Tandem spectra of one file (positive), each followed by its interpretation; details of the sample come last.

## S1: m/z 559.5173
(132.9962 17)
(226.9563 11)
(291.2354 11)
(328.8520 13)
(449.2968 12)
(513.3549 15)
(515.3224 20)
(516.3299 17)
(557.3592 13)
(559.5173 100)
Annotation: Ion formula probably C34H68N2NaO2+. This ion alone may not settle the call. RT = 11.2 min

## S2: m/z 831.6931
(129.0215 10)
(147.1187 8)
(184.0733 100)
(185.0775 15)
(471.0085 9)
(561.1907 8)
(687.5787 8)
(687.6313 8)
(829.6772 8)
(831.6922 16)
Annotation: Ion formula probably C47H96N2O7P+. RT = 13.3 min

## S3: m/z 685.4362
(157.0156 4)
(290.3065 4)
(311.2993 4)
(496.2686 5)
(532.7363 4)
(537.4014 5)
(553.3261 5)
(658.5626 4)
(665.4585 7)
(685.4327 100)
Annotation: The ion is C42H63NaO4P+. This ion alone may not settle the call. RT = 12.8 min

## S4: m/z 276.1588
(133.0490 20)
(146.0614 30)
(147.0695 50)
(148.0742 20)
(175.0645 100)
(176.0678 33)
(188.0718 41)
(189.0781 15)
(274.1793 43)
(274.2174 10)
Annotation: The ion is C16H22NO3+. This scan alone may not settle the call. RT = 13.1 min

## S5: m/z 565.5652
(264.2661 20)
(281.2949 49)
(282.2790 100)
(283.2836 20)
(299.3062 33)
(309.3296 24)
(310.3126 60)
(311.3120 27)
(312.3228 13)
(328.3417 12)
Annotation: [M+H]+ of C36H72N2O2; a weak lead is N-[2-(hexadecanoylamino)ethyl]octadecanamide, CCCCCCCCCCCCCCCCCC(=O)NCCNC(=O)CCCCCCCCCCCCCCC or something close to it. This scan alone may not settle the call. Confidence 0.69. RT = 10.8 min.
Structure candidates for C36H72N2O2 [M+H]+, most likely first: 0.69 N-[2-(hexadecanoylamino)ethyl]octadecanamide, CCCCCCCCCCCCCCCCCC(=O)NCCNC(=O)CCCCCCCCCCCCCCC; 0.31 other

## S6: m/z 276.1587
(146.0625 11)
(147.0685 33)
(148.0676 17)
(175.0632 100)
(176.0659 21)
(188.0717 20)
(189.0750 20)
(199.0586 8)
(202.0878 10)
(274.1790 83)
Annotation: Likely formula C16H21NO3 ([M+H]+, ion C16H22NO3+). Confidence 0.88. RT = 10.7 min

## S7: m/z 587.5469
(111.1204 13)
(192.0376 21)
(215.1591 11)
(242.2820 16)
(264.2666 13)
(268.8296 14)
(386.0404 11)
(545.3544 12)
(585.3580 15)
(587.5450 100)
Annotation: Ion formula probably C36H72N2NaO2+. This ion alone may not settle the call. RT = 11.3 min

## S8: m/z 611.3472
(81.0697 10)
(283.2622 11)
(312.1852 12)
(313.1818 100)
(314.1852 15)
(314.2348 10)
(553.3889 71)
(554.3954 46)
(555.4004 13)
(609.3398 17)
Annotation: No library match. No formula scored well. Fragments with one fitting formula: 81.0697 C6H9+. RT = 10.9 min

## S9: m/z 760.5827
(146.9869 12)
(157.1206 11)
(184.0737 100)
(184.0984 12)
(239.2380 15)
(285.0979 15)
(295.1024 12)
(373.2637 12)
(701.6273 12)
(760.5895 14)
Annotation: Probably PC 34:1, C42H82NO8P, as [M+H]+. Confidence 0.74. RT = 12.2 min

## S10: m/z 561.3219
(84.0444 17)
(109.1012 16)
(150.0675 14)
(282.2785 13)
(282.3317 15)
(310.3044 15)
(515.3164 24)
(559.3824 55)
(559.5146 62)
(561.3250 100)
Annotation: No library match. No formula scored well. Mass differences fit CH2O2 to 515.3164. Fragments with one fitting formula: 109.1012 C8H13+, 84.0444 C4H6NO+. Often a marker: 84.0444 (glutamate or glutamine fragment); isomers are possible. RT = 11.2 min

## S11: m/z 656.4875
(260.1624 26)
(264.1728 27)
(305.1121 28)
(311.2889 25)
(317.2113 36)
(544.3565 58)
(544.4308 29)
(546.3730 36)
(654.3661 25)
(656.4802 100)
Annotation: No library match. Tentative formulas, best first: C33H71NO9P+ (77% of fragment height). RT = 11.3 min

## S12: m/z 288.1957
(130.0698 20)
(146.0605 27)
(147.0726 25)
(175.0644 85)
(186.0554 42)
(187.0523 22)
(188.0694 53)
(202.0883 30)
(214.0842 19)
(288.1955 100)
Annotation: The ion is C18H26NO2+. RT = 13.1 min

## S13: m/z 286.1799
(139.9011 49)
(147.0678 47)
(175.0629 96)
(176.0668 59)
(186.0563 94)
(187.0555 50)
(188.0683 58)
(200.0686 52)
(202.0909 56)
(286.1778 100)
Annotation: Ion formula probably C18H24NO2+. Much of the strong signal is not assigned to this ion. RT = 13.0 min

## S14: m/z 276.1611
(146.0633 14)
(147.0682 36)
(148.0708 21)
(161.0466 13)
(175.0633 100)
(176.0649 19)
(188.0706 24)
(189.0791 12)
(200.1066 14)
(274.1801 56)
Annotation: Fragments: 200.1066 C13H14NO+, 188.0706 C11H10NO2+. Likely formula C16H21NO3 ([M+H]+, ion C16H22NO3+). Confidence 0.77. RT = 11.5 min

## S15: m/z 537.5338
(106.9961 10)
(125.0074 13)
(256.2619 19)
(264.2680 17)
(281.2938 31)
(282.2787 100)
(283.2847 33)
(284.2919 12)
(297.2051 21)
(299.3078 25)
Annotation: Likely formula C34H68N2O2 ([M+H]+, ion C34H69N2O2+). This scan alone may not settle the call. Confidence 0.78. RT = 10.9 min.
Structure candidates for C34H68N2O2 [M+H]+, most likely first: 0.27 N-[2-(hexadecanoylamino)ethyl]hexadecanamide, CCCCCCCCCCCCCCCC(=O)NCCNC(=O)CCCCCCCCCCCCCCC; 0.73 other

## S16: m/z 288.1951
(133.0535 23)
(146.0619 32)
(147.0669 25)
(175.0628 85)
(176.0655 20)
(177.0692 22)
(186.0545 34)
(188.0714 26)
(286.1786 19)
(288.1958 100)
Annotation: The ion is C18H26NO2+. RT = 10.9 min

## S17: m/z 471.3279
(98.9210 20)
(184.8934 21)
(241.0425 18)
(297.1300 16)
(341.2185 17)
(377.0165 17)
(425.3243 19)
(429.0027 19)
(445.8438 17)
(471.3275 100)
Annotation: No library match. No formula scored well. Mass differences fit CH2O2 to 425.3243. RT = 12.0 min

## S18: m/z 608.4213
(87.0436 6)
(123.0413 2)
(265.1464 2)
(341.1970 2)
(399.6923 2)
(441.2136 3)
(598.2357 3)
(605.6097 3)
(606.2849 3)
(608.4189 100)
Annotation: Ion formula probably C38H55N3NaO2+. This ion alone may not settle the call. RT = 11.7 min

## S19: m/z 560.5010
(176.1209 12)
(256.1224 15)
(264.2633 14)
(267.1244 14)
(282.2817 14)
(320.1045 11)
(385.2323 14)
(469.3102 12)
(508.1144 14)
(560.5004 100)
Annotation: The ion is C34H67NNaO3+. This ion alone may not settle the call. RT = 12.5 min

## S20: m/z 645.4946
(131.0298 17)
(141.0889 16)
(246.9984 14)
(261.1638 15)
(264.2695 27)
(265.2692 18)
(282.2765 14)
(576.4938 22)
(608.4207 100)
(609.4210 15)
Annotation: Ion formula probably C35H70N2O6P+. This scan alone may not settle the call. RT = 11.7 min

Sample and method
Study organism: Homo sapiens
Acquired on: maXis
Preparation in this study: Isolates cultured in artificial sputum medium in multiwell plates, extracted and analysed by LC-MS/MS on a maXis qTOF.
Material: culture
Medium: artificial sputum medium
Study: CF Strains ASM Media
Accession: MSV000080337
